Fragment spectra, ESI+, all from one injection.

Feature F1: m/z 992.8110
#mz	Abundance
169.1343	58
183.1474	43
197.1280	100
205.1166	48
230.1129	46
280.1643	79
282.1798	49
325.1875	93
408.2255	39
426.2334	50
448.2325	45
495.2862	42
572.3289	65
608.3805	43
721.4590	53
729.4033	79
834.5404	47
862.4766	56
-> By mass alone: 169.1343 C9H17N2O+. It comes off at 4.5 min.

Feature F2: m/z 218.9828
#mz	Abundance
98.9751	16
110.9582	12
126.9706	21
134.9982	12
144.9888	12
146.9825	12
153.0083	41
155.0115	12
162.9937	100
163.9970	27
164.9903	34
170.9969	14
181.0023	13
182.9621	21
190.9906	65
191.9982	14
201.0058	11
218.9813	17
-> Tentative composition C11H4ClO3+. Some main peaks are unassigned, so the spectrum may be mixed. It comes off at 0.2 min.

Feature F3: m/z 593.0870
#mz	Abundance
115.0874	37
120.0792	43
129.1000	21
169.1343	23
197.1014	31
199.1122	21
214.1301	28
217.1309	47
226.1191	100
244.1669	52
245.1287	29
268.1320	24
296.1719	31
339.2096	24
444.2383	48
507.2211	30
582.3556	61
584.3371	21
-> By mass alone: 169.1343 C9H17N2O+, 115.0874 C5H11N2O+. It comes off at 4.0 min.

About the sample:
Species: Homo sapiens
Mass spectrometer: maXis
Sample: extract: methanol-water (4:1); material: breast milk; clinical group: healthy; method: positive ESI, C18 RP-UPLC, maXis Impact, 10 uL injection
